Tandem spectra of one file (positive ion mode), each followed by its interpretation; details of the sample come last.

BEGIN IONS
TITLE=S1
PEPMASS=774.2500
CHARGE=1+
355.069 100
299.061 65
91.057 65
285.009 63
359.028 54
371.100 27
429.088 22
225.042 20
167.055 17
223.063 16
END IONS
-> Likely siloxane background ion. Retention 11.1 min.

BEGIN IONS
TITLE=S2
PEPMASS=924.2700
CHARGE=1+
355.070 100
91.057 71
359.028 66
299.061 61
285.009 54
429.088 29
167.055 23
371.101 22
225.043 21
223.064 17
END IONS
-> Likely siloxane background ion. Retention 11.3 min.

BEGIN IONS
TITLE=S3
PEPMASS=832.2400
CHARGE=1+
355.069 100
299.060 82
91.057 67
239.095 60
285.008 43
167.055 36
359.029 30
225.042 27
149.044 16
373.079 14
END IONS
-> Likely siloxane background ion. Retention 11.4 min.

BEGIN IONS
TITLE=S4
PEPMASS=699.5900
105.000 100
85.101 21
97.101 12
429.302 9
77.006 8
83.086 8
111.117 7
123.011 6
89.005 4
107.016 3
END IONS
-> Ion formula probably C42H83O5S+. Retention 11.2 min.
Possible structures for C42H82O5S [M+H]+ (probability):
- 0.23 octadecyl 3-(3-octadecoxy-3-oxopropyl)sulfinylpropanoate, CCCCCCCCCCCCCCCCCCOC(=O)CCS(=O)CCC(=O)OCCCCCCCCCCCCCCCCCC
- 0.03 CC(C)CCCCCCCCCCCCCCCOC(=O)CC[S+]([O-])CCC(=O)OCCCCCCCCCCCCCCCC(C)C (in silico)
- 0.74 something else
Peaks:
- 429.302 C24H45O4S+
- 123.011 C3H7O3S+
- 111.117 C8H15+
- 105.000 C3H5O2S+
- 97.101 C7H13+
- 89.005 C3H5OS+
- 85.101 C6H13+
- 83.086 C6H11+
- 77.006 C2H5OS+

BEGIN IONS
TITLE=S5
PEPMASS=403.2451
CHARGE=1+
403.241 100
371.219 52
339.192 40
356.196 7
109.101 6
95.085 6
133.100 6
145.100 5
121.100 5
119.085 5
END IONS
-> Candidate ion formulas, none certain: C22H36NaO5+, score 0.12. Neutral losses: CH4O to 371.219. Fragments with one fitting formula: 145.100 C11H13+, 133.100 C10H13+, 119.085 C9H11+, 109.101 C8H13+, 95.085 C7H11+. Retention 10.5 min.

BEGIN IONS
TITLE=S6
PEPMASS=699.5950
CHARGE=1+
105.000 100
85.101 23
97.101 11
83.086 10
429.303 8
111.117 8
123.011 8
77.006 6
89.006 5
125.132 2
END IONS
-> Ion formula probably C42H83O5S+. Retention 11.5 min.
Possible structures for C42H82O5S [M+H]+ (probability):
- 0.23 octadecyl 3-(3-octadecoxy-3-oxopropyl)sulfinylpropanoate, CCCCCCCCCCCCCCCCCCOC(=O)CCS(=O)CCC(=O)OCCCCCCCCCCCCCCCCCC
- 0.03 CC(C)CCCCCCCCCCCCCCCOC(=O)CC[S+]([O-])CCC(=O)OCCCCCCCCCCCCCCCC(C)C (in silico)
- 0.74 something else
Peaks:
- 429.303 C24H45O4S+
- 123.011 C3H7O3S+
- 111.117 C8H15+
- 105.000 C3H5O2S+
- 97.101 C7H13+
- 89.006 C3H5OS+
- 85.101 C6H13+
- 83.086 C6H11+
- 77.006 C2H5OS+

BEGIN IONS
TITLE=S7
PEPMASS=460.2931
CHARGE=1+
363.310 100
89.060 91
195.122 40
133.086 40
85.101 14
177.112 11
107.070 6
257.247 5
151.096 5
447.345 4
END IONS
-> [M+NH4]+ of C20H42O8S; probably CCCCCCCCCCCCOCCOCCOCCOCCOS(=O)(=O)O or a near isomer. Class: Organic sulfuric acids and derivatives. Retention 11.1 min.
Possible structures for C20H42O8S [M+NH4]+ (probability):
- 0.75 CCCCCCCCCCCCOCCOCCOCCOCCOS(=O)(=O)O
- 0.25 something else
Peaks:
- 363.310 C20H43O5+ (H3NO3S lost)
- 257.247 C16H33O2+
- 195.122 C8H19O5+
- 177.112 C8H17O4+
- 151.096 C6H15O4+
- 133.086 C6H13O3+
- 107.070 C4H11O3+
- 89.060 C4H9O2+
- 85.101 C6H13+

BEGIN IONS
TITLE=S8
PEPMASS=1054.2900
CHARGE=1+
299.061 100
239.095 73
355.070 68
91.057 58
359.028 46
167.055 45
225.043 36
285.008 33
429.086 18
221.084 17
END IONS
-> Likely siloxane background ion. Retention 11.2 min.

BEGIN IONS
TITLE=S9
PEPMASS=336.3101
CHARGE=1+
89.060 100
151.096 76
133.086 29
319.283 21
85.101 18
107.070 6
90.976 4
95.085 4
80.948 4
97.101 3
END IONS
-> [M+NH4]+ of C18H38O4; probably Triethylene Glycol Monododecyl Ether, CCCCCCCCCCCCOCCOCCOCCO or a near isomer. Retention 10.8 min.
Possible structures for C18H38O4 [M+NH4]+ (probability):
- 0.72 Triethylene Glycol Monododecyl Ether, CCCCCCCCCCCCOCCOCCOCCO
- 0.06 2-[2-[2-(10-methylundecoxy)ethoxy]ethoxy]ethanol, CC(C)CCCCCCCCCOCCOCCOCCO
- 0.05 2-[2-[2-(3-methylundecoxy)ethoxy]ethoxy]ethanol, CCCCCCCCC(C)CCOCCOCCOCCO
- 0.04 2-[2-[2-(9-methylundecoxy)ethoxy]ethoxy]ethanol, CCC(C)CCCCCCCCOCCOCCOCCO
- 0.03 2-[2-[2-(5-methylundecoxy)ethoxy]ethoxy]ethanol, CCCCCCC(C)CCCCOCCOCCOCCO
- 0.10 something else
Peaks:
- 319.283 C18H39O4+ (NH3 lost)
- 151.096 C6H15O4+
- 107.070 C4H11O3+
- 85.101 C6H13+

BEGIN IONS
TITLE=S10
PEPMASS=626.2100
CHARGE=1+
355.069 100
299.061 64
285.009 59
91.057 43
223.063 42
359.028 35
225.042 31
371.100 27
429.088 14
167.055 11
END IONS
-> Likely siloxane background ion. Retention 11.0 min.

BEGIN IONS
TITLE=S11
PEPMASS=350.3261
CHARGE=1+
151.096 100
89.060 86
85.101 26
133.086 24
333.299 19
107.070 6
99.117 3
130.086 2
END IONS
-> [M+NH4]+ of C19H40O4; a weak lead is 2-[2-(2-tridecoxyethoxy)ethoxy]ethanol, CCCCCCCCCCCCCOCCOCCOCCO or something close to it. Retention 11.0 min.
Possible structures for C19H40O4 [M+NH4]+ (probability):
- 0.57 2-[2-(2-tridecoxyethoxy)ethoxy]ethanol, CCCCCCCCCCCCCOCCOCCOCCO
- 0.43 something else
Peaks:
- 333.299 C19H41O4+ (NH3 lost)
- 151.096 C6H15O4+
- 107.070 C4H11O3+
- 85.101 C6H13+

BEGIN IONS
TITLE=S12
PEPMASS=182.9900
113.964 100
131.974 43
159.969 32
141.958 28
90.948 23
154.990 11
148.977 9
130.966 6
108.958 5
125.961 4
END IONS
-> Likely inorganic or metal-containing ion. Retention 9.8 min.

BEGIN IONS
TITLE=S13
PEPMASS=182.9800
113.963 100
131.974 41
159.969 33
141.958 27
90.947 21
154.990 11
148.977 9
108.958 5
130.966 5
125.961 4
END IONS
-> Likely inorganic or metal-containing ion. Retention 10.4 min.

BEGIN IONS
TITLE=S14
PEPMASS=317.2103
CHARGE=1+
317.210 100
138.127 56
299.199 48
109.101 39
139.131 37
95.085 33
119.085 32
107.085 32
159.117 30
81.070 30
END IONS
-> The ion is C20H29O3+. Retention 10.0 min.
Possible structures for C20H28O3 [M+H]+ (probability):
- 0.04 CC1=CCCC2(C)OC2CCC(C)=CC2OC(=O)C(C)=C2CC1
- 0.04 CC1=CCC(=O)C(C)=CC(=O)C(O)C(C)=CC2C(CC1)C2(C)C
- 0.03 Koumbalone A, CC1=CC(=O)C(O)C(C)=CCC(=O)C(C)=CC2C(CC1)C2(C)C
- 0.89 something else
Peaks:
- 317.210 precursor
- 299.199 C20H27O2+ (H2O lost)
- 159.117 C12H15+
- 119.085 C9H11+
- 109.101 C8H13+
- 107.085 C8H11+
- 95.085 C7H11+
- 81.070 C6H9+

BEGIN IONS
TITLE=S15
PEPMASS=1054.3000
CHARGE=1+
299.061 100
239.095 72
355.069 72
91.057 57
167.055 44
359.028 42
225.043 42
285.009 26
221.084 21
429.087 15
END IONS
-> Likely siloxane background ion. Retention 11.4 min.

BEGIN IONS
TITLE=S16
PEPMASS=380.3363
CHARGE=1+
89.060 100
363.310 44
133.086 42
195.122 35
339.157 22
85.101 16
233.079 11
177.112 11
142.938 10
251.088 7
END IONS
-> [M+NH4]+ of C20H42O5; probably 3,6,9,12-Tetraoxatetracosan-1-ol, CCCCCCCCCCCCOCCOCCOCCOCCO or a near isomer. Class: Organooxygen compounds. Retention 11.0 min.
Possible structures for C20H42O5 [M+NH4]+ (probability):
- 0.81 3,6,9,12-Tetraoxatetracosan-1-ol, CCCCCCCCCCCCOCCOCCOCCOCCO
- 0.06 2-[2-[2-[2-(3-methylundecoxy)ethoxy]ethoxy]ethoxy]ethanol, CCCCCCCCC(C)CCOCCOCCOCCOCCO
- 0.13 something else
Peaks:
- 363.310 C20H43O5+ (NH3 lost)
- 195.122 C8H19O5+
- 85.101 C6H13+

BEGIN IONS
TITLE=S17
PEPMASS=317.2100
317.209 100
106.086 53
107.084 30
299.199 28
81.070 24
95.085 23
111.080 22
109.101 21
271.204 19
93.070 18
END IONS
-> Ion C20H29O3+, likely [M+H]+ of C20H28O3; structure open. Retention 10.3 min.
Possible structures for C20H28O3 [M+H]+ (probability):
- 0.14 hydroxyretinoate, CC(C=CC1=C(C)C(O)CCC1(C)C)=CC=CC(C)=CC(=O)O
- 0.05 Hardwickic acid, CC1CCC2(C)C(C(=O)O)=CCCC2C1(C)CCc1ccoc1
- 0.81 something else
Peaks:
- 317.209 precursor
- 299.199 C20H27O2+ (H2O lost)
- 271.204 C19H27O+ (CH2O2 lost)
- 111.080 C7H11O+
- 109.101 C8H13+
- 107.084 C8H11+
- 95.085 C7H11+
- 93.070 C7H9+
- 81.070 C6H9+

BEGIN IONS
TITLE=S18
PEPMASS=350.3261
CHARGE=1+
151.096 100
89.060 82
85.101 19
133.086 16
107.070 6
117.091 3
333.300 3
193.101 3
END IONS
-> [M+NH4]+ of C19H40O4; a weak lead is 2-[2-(2-tridecoxyethoxy)ethoxy]ethanol, CCCCCCCCCCCCCOCCOCCOCCO or something close to it. Retention 11.1 min.
Possible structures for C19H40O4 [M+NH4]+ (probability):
- 0.57 2-[2-(2-tridecoxyethoxy)ethoxy]ethanol, CCCCCCCCCCCCCOCCOCCOCCO
- 0.43 something else
Peaks:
- 151.096 C6H15O4+
- 107.070 C4H11O3+
- 85.101 C6H13+

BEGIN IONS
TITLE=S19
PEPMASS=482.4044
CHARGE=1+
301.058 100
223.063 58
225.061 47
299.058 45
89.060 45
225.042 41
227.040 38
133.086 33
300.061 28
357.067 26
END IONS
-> Ion C25H56NO7+, likely [M+NH4]+ of C25H52O7; structure open. Retention 10.9 min.

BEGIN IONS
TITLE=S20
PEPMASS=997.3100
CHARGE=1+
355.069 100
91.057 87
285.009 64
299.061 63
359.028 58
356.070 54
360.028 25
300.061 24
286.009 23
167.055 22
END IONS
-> Likely siloxane background ion. Retention 11.1 min.

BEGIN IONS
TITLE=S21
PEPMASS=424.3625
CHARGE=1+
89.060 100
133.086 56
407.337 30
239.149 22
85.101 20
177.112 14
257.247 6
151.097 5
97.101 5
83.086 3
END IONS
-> [M+NH4]+ of C22H46O6; probably Laureth-5, CCCCCCCCCCCCOCCOCCOCCOCCOCCO or a near isomer. Retention 11.2 min.
Possible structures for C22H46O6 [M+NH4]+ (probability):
- 0.82 Laureth-5, CCCCCCCCCCCCOCCOCCOCCOCCOCCO
- 0.18 something else
Peaks:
- 407.337 C22H47O6+ (NH3 lost)
- 239.149 C10H23O6+
- 151.097 C6H15O4+
- 97.101 C7H13+
- 85.101 C6H13+

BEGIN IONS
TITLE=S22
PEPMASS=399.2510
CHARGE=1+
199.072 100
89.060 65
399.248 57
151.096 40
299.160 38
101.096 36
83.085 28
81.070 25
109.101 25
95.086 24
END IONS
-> Tentatively Tri(butoxyethyl)phosphate, CCCCOCCOP(=O)(OCCOCCCC)OCCOCCCC (C18H39O7P, [M+H]+). Retention 10.7 min.
Possible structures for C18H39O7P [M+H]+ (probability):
- 0.62 Tri(butoxyethyl)phosphate, CCCCOCCOP(=O)(OCCOCCCC)OCCOCCCC
- 0.38 something else
Peaks:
- 399.248 precursor
- 299.160 C12H28O6P+
- 199.072 C6H16O5P+
- 151.096 C6H15O4+
- 109.101 C8H13+
- 101.096 C6H13O+
- 95.086 C7H11+
- 89.060 C4H9O2+
- 83.085 C6H11+
- 81.070 C6H9+

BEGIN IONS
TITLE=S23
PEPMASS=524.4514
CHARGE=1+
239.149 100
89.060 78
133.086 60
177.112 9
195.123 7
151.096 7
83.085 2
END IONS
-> Ion C28H62NO7+, likely [M+NH4]+ of C28H58O7; structure open. Retention 11.5 min.
Possible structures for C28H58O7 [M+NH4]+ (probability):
- 0.24 CCCCCCCCCCCCCCCCOCCOCCOCCOCCOCCOCCO
- 0.03 CCCCCCCCCCCCCCCCC(O)COCCOCCOCCOCCOCCO (in silico)
- 0.73 something else
Peaks:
- 239.149 C10H23O6+
- 195.123 C8H19O5+
- 151.096 C6H15O4+

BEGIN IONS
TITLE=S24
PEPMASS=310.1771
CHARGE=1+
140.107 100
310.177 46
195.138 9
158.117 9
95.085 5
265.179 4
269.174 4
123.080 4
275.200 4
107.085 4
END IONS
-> Ion formula probably C18H25NNaO2+. This ion alone may not settle the call. Retention 9.8 min.
Peaks:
- 310.177 precursor
- 195.138 C12H19O2+
- 158.117 C8H16NO2+
- 140.107 C8H14NO+
- 123.080 C8H11O+
- 95.085 C7H11+

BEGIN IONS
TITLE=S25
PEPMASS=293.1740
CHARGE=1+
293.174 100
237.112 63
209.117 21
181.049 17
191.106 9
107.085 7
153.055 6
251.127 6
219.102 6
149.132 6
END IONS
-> Ion C17H25O4+, likely [M+H]+ of C17H24O4; structure open. Retention 10.5 min.
Peaks:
- 293.174 precursor
- 251.127 C14H19O4+ (C3H6 lost)
- 237.112 C13H17O4+ (C4H8 lost)
- 219.102 C13H15O3+ (C4H10O lost)
- 209.117 C12H17O3+ (C5H8O lost)
- 191.106 C12H15O2+
- 181.049 C9H9O4+
- 153.055 C8H9O3+
- 149.132 C11H17+
- 107.085 C8H11+

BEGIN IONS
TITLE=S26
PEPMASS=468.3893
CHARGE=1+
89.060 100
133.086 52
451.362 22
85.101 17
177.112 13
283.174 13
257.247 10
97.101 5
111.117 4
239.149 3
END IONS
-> Ion C24H54NO7+, likely [M+NH4]+ of C24H50O7; structure open. Retention 11.4 min.
Possible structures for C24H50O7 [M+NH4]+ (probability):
- 0.38 Hexaethylene glycol monododecyl ether, CCCCCCCCCCCCOCCOCCOCCOCCOCCOCCO
- 0.05 CCCCCCCCCCC(C)OCCOCCOCCOCCOCCOCCO (in silico)
- 0.57 something else
Peaks:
- 451.362 C24H51O7+ (NH3 lost)
- 283.174 C12H27O7+
- 257.247 C16H33O2+
- 97.101 C7H13+
- 85.101 C6H13+

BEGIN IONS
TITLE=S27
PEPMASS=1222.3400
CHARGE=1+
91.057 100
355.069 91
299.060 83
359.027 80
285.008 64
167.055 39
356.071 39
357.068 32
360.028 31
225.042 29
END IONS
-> Likely siloxane background ion. Retention 11.5 min.

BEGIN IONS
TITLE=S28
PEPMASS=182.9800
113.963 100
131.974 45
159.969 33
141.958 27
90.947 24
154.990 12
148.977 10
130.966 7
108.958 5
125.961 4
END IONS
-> Likely inorganic or metal-containing ion. Retention 9.9 min.

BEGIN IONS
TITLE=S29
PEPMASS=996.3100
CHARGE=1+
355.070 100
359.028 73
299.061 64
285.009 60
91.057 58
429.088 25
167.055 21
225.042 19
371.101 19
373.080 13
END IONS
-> Likely siloxane background ion. Retention 11.4 min.

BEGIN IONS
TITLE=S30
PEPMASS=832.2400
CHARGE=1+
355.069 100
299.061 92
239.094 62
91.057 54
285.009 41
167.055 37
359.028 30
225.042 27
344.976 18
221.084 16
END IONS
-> Likely siloxane background ion. Retention 11.2 min.

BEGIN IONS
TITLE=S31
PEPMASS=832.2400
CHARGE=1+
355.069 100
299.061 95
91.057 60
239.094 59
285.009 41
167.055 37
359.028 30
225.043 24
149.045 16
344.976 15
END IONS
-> Likely siloxane background ion. Retention 11.1 min.

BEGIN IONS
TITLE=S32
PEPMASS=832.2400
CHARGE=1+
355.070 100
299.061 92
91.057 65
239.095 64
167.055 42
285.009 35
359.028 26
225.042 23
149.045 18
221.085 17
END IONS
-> Likely siloxane background ion. Retention 11.3 min.

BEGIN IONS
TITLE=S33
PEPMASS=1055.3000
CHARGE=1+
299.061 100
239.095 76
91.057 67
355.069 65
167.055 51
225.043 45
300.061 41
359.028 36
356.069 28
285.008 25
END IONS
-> Likely siloxane background ion. Retention 11.5 min.

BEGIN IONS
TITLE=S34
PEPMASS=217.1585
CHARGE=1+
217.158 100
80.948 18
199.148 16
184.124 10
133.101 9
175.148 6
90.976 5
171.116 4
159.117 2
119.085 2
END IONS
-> The ion is C15H21O+. Retention 10.5 min.
Peaks:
- 217.158 precursor
- 199.148 C15H19+ (H2O lost)
- 184.124 C14H16+•
- 175.148 C13H19+ (C2H2O lost)
- 171.116 C13H15+ (C2H6O lost)
- 159.117 C12H15+ (C3H6O lost)
- 133.101 C10H13+ (C5H8O lost)
- 119.085 C9H11+ (C6H10O lost)
